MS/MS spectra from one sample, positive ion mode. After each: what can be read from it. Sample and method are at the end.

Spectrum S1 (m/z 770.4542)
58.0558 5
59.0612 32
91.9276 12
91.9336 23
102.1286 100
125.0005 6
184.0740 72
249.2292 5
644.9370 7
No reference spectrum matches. No confident formula. Small ions: 102.1286 C6H16N+, 59.0612 C2H7N2+. Retention 9.0 min.

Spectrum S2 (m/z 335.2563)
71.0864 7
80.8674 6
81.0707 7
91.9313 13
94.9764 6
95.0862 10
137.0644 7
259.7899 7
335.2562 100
The ion is C19H36NaO3+. This ion alone may not settle the call. Retention 5.3 min.

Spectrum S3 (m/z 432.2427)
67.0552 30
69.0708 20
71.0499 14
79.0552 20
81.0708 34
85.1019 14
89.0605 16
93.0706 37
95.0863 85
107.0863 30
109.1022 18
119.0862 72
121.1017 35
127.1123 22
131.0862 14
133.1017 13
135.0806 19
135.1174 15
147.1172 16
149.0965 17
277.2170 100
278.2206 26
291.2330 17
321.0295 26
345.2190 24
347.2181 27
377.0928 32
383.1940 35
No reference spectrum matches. No confident formula. Small ions: 135.1174 C10H15+, 133.1017 C10H13+, 131.0862 C10H11+, 121.1017 C9H13+, 119.0862 C9H11+, 109.1022 C8H13+, 107.0863 C8H11+, 95.0863 C7H11+, 93.0706 C7H9+, 89.0605 C4H9O2+, 85.1019 C6H13+, 81.0708 C6H9+, 79.0552 C6H7+, 69.0708 C5H9+, 67.0552 C5H7+. Retention 3.9 min.

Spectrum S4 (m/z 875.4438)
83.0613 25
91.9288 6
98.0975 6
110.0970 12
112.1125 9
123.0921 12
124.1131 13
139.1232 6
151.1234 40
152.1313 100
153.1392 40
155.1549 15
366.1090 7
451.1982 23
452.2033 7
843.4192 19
Ion C47H63N4O12+, likely [M+H]+ of C47H62N4O12; structure open. (p = 0.83). Retention 2.3 min.
Assigned peaks: 843.4192 C46H59N4O11+ (CH4O lost) | 366.1090 C19H16N3O5+ | 155.1549 C9H19N2+ | 153.1392 C9H17N2+ | 151.1234 C9H15N2+ | 139.1232 C8H15N2+ | 124.1131 C8H14N+ | 123.0921 C7H11N2+ | 112.1125 C7H14N+ | 110.0970 C7H12N+ | 98.0975 C6H12N+ | 83.0613 C4H7N2+
Ranked candidates for C47H62N4O12 [M+H]+: COC1C=COC2(C)Oc3c(C)c(O)c4c(c3C2=O)C(=O)C(C=NN2CCN(C3CCCC3)CC2)=C(NC(=O)C(C)=CC=CC(C)C(O)C(C)C(O)C(C)C(OC(C)=O)C1C)C4=O 0.43 | COC1C=COC2(C)OC3C#CC(=O)c4c(O)c(c(C=NN5CCN(C6CCCC6)CC5)c(O)c4C3=C2O)NC(=O)C(C)=CC=CC(C)C(O)C(C)C(O)C(C)C(OC(C)=O)C1C 0.12 | CC(=O)OC1C(C)C(C=O)C=COC2(C)Oc3c(C)c(O)c4c(O)c(c(C=NN5CCN(C6CCCC6)CC5)c(O)c4c3C2=O)NC(=O)C(C)=CC=CC(C)C(O)C(C)C(O)C1C (in silico) 0.04 | something else 0.41

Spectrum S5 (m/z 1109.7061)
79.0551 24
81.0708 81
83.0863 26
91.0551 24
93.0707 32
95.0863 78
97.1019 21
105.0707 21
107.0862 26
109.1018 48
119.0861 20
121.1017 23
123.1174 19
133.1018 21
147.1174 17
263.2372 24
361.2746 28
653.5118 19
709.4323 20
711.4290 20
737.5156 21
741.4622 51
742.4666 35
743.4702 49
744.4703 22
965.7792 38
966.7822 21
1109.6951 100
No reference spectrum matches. No confident formula. Small ions: 147.1174 C11H15+, 133.1018 C10H13+, 123.1174 C9H15+, 121.1017 C9H13+, 119.0861 C9H11+, 109.1018 C8H13+, 107.0862 C8H11+, 105.0707 C8H9+, 97.1019 C7H13+, 95.0863 C7H11+, 93.0707 C7H9+, 91.0551 C7H7+, 83.0863 C6H11+, 81.0708 C6H9+, 79.0551 C6H7+. Retention 15.2 min.

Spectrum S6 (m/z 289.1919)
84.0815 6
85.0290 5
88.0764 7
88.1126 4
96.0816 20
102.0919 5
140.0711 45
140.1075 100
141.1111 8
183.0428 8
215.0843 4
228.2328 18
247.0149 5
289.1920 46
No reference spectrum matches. Ranked ion formulas (unconfirmed): C17H25N2O2+, score 0.22. Small ions: 96.0816 C6H10N+, 88.0764 C4H10NO+, 85.0290 C4H5O2+, 84.0815 C5H10N+. Retention 2.0 min.

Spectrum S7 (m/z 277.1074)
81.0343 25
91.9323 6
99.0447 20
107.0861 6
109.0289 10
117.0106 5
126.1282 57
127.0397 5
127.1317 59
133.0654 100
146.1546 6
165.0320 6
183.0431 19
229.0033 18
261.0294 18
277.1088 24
The ion is C15H17O5+. Retention 2.1 min.

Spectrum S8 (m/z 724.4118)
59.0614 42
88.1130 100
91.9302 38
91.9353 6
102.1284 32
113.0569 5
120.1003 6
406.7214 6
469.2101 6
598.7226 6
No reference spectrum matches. No confident formula. Small ions: 102.1284 C6H16N+, 88.1130 C5H14N+, 59.0614 C2H7N2+. Retention 7.0 min.

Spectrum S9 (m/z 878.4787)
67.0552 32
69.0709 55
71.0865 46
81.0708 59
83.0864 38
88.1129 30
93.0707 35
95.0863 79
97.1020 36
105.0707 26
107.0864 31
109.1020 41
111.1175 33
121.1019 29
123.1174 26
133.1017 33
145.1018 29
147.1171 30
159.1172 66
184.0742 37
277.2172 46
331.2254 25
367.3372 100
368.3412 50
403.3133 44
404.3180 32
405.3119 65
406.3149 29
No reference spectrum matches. No confident formula. Small ions: 145.1018 C11H13+, 133.1017 C10H13+, 123.1174 C9H15+, 121.1019 C9H13+, 111.1175 C8H15+, 109.1020 C8H13+, 107.0864 C8H11+, 105.0707 C8H9+, 97.1020 C7H13+, 95.0863 C7H11+, 93.0707 C7H9+, 88.1129 C5H14N+, 83.0864 C6H11+, 81.0708 C6H9+, 71.0865 C5H11+, 69.0709 C5H9+, 67.0552 C5H7+. Retention 16.1 min.

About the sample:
Species: Homo sapiens
Acquired on: Q-Exactive
Preparation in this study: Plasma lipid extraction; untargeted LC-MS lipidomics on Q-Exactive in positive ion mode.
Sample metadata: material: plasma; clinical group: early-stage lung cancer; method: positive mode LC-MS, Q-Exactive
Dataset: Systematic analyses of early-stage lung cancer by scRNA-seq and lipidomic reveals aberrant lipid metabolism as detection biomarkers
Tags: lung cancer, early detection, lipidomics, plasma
